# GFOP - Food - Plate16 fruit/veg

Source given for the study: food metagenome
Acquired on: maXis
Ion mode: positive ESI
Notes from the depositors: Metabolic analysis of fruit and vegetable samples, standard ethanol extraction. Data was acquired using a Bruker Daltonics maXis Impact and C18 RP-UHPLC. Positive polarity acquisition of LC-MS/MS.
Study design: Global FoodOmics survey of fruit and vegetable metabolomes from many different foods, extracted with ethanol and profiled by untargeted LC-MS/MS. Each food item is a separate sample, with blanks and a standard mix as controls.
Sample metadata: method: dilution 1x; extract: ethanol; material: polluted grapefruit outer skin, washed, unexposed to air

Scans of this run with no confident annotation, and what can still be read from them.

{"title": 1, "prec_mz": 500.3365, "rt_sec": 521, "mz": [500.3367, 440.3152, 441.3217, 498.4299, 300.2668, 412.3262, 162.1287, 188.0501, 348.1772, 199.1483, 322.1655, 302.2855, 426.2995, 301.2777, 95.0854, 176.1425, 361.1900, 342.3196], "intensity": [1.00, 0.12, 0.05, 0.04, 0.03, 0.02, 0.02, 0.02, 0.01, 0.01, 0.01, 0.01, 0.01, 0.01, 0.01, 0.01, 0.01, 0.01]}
Ion formula probably C30H46NO5+. (p = 0.57).
Assigned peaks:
- 95.0854 C7H11+
- 176.1425 C12H18N+
- 199.1483 C15H19+
- 322.1655 C17H24NO5+
- 426.2995 C27H40NO3+ (C3H6O2 lost)
- 440.3152 C28H42NO3+ (C2H4O2 lost)
- 441.3217 C28H43NO3+•
- 500.3367 precursor

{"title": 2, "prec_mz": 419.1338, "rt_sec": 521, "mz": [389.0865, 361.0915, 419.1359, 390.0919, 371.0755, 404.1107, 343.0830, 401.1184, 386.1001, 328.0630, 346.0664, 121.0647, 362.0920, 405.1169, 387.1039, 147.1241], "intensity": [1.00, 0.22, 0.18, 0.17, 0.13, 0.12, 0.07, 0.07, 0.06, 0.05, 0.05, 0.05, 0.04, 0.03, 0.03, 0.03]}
[M+H]+ of C21H22O9; a weak lead is 7-Hydroxy-3,3',4',5,6,8-hexamethoxyflavone, COc1ccc(-c2oc3c(OC)c(O)c(OC)c(OC)c3c(=O)c2OC)cc1OC or something close to it. Class: Flavonoids. (p = 0.53).
Structure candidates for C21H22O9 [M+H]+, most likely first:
- 0.30 COc1ccc(-c2oc3c(OC)c(OC)c(OC)c(O)c3c(=O)c2OC)cc1OC
- 0.07 Natsudaidain, COc1ccc(-c2oc3c(OC)c(OC)c(OC)c(OC)c3c(=O)c2O)cc1OC
- 0.05 7-Hydroxy-3,3',4',5,6,8-hexamethoxyflavone, COc1ccc(-c2oc3c(OC)c(O)c(OC)c(OC)c3c(=O)c2OC)cc1OC
- 0.03 Gardenin A, COc1cc(-c2cc(=O)c3c(O)c(OC)c(OC)c(OC)c3o2)cc(OC)c1OC
- 0.55 something else
Assigned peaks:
- 121.0647 C8H9O+
- 361.0915 C18H17O8+ (C3H6O lost)
- 371.0755 C19H15O8+ (C2H8O lost)
- 389.0865 C19H17O9+ (C2H6 lost)
- 404.1107 C20H20O9+•
- 419.1359 precursor

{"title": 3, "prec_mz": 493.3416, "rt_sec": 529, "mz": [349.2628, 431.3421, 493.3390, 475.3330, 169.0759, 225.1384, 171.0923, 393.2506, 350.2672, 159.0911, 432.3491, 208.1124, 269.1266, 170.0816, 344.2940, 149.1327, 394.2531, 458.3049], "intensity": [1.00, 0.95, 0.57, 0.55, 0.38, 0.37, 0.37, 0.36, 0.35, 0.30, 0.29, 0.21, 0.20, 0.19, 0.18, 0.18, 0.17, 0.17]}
Precursor loses H2O + NH3 to 458.3049. Candidate ion formulas, none certain: C31H45N2O3+, score 0.64. The first would be C31H44N2O3 as [M+H]+. If C31H45N2O3+: fragments: 475.3330 C31H43N2O2+, 458.3049 C31H40NO2+, 431.3421 C30H43N2+, 349.2628 C24H33N2+, 344.2940 C23H38NO+, 225.1384 C15H17N2+, 208.1124 C15H14N+, 171.0923 C11H11N2+, 170.0816 C8H12NO3+, 169.0759 C11H9N2+, 159.0911 C10H11N2+, 149.1327 C11H17+. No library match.

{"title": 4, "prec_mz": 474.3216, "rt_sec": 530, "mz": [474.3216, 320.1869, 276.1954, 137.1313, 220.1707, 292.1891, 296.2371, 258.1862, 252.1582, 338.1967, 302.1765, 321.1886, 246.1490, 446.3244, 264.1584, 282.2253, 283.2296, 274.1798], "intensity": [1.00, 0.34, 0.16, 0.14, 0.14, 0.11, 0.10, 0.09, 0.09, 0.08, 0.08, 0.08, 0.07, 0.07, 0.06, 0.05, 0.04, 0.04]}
Ion formula probably C28H44NO5+.

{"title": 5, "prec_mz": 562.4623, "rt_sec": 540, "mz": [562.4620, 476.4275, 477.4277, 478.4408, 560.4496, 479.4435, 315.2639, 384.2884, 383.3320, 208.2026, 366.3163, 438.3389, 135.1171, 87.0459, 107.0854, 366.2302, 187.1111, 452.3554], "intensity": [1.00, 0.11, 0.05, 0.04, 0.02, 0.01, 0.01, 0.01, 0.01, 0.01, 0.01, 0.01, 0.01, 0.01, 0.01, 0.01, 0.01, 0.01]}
Small ions: 135.1171 C10H15+, 107.0854 C8H11+. Formula: undetermined. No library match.

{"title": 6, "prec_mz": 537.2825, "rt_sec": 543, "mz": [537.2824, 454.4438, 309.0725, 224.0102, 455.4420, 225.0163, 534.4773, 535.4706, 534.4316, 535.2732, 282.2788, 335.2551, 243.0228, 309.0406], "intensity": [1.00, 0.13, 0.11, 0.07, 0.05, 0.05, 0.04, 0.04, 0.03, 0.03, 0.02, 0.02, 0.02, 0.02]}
Ion formula probably C30H42NaO7+.

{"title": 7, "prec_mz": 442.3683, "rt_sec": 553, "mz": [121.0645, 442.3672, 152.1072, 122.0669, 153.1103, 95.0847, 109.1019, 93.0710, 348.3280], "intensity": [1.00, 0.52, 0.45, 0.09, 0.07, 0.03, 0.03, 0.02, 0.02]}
Candidate ion formulas, none certain: C29H48NO2+, score 0.87. The first would be C29H47NO2 as [M+H]+. If C29H48NO2+: main product ions: 152.1072 C9H14NO+, 121.0645 C8H9O+. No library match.

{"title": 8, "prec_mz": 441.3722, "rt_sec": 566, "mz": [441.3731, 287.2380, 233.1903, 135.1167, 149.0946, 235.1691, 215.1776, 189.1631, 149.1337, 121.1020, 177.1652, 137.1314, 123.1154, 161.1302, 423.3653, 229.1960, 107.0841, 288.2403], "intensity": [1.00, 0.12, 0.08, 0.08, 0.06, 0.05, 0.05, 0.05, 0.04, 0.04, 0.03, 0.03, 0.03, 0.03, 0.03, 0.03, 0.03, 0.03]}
Small ions: 135.1167 C10H15+. Formula: undetermined. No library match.

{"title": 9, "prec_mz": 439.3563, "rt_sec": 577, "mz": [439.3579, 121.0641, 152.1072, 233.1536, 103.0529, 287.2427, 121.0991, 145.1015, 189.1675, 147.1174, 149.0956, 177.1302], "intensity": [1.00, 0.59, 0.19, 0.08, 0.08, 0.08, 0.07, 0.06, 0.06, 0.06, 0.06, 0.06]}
Small ions: 152.1072 C9H14NO+, 149.0956 C10H13O+, 145.1015 C11H13+. Formula: undetermined. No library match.

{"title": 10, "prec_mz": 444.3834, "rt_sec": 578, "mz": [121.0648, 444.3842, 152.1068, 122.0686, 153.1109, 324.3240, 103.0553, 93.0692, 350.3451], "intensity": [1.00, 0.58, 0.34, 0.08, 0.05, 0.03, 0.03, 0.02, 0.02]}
Ion formula probably C29H50NO2+. (p = 0.83).
Assigned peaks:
- 121.0648 C8H9O+
- 152.1068 C9H14NO+
- 444.3842 precursor

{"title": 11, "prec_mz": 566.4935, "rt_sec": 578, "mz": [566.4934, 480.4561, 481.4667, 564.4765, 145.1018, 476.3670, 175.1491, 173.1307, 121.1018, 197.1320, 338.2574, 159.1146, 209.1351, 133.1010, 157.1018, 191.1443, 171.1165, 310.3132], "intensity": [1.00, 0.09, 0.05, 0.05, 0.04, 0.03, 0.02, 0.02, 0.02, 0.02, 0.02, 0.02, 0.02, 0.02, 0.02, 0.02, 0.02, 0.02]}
Ion formula probably C38H64NO2+.

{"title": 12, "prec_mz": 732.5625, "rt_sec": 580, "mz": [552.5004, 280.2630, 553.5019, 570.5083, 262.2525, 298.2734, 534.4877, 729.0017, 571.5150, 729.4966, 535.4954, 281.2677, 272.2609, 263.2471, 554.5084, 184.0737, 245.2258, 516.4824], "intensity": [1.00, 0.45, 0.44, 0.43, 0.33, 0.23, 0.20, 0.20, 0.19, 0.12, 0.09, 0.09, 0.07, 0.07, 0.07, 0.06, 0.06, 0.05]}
The ion is C40H78NO10+. Class: Sphingolipids. (p = 0.99).
Assigned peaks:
- 245.2258 C18H29+
- 262.2525 C18H32N+
- 280.2630 C18H34NO+
- 298.2734 C18H36NO2+
- 534.4877 C34H64NO3+
- 570.5083 C34H68NO5+

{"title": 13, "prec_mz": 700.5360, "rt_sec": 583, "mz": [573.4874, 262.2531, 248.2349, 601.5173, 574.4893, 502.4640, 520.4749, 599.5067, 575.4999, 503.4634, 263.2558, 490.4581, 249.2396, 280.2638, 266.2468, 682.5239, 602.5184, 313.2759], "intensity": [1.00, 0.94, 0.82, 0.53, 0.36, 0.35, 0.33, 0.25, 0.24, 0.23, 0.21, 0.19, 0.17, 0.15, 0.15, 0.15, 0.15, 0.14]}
Precursor loses H2O to 682.5239. Formula: undetermined. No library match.

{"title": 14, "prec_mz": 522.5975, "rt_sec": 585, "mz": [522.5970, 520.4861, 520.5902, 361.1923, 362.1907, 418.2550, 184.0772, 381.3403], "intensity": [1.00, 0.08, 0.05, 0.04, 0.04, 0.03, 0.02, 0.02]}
Ion formula probably C36H76N+.

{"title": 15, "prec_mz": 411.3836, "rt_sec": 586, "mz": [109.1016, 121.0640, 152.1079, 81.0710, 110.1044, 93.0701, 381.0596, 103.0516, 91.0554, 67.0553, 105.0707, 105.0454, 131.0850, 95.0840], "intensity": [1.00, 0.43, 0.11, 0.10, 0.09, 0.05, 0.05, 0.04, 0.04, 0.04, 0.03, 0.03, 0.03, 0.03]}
Small ions: 109.1016 C8H13+, 93.0701 C7H9+. Formula: undetermined. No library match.

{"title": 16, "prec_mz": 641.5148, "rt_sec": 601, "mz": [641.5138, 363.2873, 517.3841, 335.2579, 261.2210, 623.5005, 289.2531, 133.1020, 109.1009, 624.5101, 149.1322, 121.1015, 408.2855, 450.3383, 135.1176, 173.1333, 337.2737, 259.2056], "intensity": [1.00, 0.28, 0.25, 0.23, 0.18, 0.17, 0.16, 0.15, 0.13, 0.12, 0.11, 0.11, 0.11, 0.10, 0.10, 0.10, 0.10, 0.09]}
The ion is C41H69O5+. Class: Glycerolipids. (p = 1.00).
Assigned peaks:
- 109.1009 C8H13+
- 121.1015 C9H13+
- 133.1020 C10H13+
- 135.1176 C10H15+
- 149.1322 C11H17+
- 259.2056 C18H27O+
- 261.2210 C18H29O+
- 289.2531 C20H33O+
- 335.2579 C21H35O3+
- 337.2737 C21H37O3+
- 408.2855 C24H40O5+•
- 623.5005 C41H67O4+ (H2O lost)
- 624.5101 C41H68O4+•
- 641.5138 precursor

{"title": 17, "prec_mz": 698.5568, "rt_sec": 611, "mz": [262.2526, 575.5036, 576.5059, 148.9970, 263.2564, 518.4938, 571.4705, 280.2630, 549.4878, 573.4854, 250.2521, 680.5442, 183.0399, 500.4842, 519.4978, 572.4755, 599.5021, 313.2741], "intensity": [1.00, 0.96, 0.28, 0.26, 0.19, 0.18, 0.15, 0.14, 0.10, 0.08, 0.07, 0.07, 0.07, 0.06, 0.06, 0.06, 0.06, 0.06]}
Tentatively the lipid HexCer 34:2;O2 (C40H75NO8, [M+H]+). (p = 0.59).
Assigned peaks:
- 250.2521 C17H32N+
- 262.2526 C18H32N+
- 280.2630 C18H34NO+
- 313.2741 C19H37O3+
- 518.4938 C34H64NO2+
- 549.4878 C35H65O4+
- 571.4705 C37H63O4+
- 573.4854 C37H65O4+
- 575.5036 C37H67O4+
- 599.5021 C39H67O4+ (CH9NO4 lost)
- 680.5442 C40H74NO7+ (H2O lost)

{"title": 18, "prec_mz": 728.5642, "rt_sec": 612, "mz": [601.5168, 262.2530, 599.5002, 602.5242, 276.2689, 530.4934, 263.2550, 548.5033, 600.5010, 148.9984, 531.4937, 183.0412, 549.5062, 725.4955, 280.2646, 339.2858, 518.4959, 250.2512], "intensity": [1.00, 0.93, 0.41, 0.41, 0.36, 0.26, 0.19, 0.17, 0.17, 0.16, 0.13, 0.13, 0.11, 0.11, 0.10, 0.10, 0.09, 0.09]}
Likely the lipid HexCer 35:2;O3 (C41H77NO9, [M+H]+). (p = 0.85).
Assigned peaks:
- 262.2530 C18H32N+
- 276.2689 C19H34N+
- 530.4934 C35H64NO2+
- 531.4937 C39H63+
- 548.5033 C35H66NO3+
- 601.5168 C39H69O4+
- 602.5242 C39H70O4+•

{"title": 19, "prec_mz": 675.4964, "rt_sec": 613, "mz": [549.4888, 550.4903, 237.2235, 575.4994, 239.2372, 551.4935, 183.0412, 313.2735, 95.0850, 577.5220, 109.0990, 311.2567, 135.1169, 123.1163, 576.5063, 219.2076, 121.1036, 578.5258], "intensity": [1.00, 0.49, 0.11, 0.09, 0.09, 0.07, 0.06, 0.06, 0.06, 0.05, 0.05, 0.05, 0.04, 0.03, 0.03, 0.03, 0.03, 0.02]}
[M+H]+ of C37H71O8P; a weak lead is CCCCCCCCCC=CCCCCCCCC(=O)OC(COC(=O)CCCCCCCCCCCC)COP(=O)(O)OCC or something close to it. Class: Glycerophospholipids. (p = 0.53).
Structure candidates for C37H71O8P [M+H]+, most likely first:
- 0.30 CCCCCCC=CCCCCCCCC(=O)OC(COC(=O)CCCCCCCCCCCCCCC)COP(=O)(O)OCC
- 0.05 CCCCCCCCCC=CCCCCCCCC(=O)OC(COC(=O)CCCCCCCCCCCC)COP(=O)(O)OCC
- 0.65 something else
Assigned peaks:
- 95.0850 C7H11+
- 183.0412 C5H12O5P+
- 239.2372 C16H31O+
- 311.2567 C19H35O3+
- 313.2735 C19H37O3+
- 549.4888 C35H65O4+

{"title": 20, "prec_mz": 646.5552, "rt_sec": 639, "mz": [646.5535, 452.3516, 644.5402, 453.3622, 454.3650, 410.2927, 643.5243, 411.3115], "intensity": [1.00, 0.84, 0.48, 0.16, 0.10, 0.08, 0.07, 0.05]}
Candidate ion formulas, none certain: C44H72NO2+, score 0.65. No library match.

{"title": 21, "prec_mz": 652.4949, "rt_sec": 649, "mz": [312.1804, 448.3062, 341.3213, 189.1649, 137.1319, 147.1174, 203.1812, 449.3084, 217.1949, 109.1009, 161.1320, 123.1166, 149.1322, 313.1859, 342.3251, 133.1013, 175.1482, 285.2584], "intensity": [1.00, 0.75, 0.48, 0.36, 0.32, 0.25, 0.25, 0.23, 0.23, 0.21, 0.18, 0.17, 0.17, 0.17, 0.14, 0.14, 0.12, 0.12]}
Ion formula probably C41H66NO5+. (p = 0.53).
Assigned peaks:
- 109.1009 C8H13+
- 123.1166 C9H15+
- 133.1013 C10H13+
- 137.1319 C10H17+
- 147.1174 C11H15+
- 149.1322 C11H17+
- 161.1320 C12H17+
- 175.1482 C13H19+
- 217.1949 C16H25+
- 312.1804 C16H26NO5+
- 448.3062 C26H42NO5+

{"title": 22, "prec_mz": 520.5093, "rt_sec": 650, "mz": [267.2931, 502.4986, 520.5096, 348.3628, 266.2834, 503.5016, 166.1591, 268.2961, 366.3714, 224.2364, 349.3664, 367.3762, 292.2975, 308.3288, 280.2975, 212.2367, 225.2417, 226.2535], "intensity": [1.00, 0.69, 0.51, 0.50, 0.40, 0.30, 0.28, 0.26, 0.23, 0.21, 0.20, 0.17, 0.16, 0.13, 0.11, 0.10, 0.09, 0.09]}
The ion is C34H66NO2+.

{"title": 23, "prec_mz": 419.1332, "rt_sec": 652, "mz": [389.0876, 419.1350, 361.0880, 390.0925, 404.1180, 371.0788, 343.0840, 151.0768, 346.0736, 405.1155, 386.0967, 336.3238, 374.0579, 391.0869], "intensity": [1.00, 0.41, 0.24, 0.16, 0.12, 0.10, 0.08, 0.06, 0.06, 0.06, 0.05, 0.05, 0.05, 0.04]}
Formula: undetermined. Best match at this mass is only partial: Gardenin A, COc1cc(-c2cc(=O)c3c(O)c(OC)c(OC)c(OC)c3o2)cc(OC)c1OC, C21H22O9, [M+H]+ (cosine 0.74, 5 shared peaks).

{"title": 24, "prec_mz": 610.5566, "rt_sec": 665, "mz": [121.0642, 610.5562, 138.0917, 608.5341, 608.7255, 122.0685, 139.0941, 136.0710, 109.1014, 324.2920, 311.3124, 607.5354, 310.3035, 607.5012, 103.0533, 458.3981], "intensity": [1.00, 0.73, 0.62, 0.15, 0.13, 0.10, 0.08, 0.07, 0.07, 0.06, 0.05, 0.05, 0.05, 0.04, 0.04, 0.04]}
Ion formula probably C41H72NO2+. (p = 0.83).
Assigned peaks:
- 103.0533 C8H7+
- 109.1014 C8H13+
- 121.0642 C8H9O+
- 138.0917 C8H12NO+
- 610.5562 precursor

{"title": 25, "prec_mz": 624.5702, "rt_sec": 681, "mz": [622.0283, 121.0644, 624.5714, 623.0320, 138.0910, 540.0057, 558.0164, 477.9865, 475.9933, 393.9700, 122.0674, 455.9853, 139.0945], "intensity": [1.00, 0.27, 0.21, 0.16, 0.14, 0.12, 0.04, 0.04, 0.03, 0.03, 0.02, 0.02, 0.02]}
Small ions: 138.0910 C8H12NO+, 121.0644 C8H9O+. Formula: undetermined. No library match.
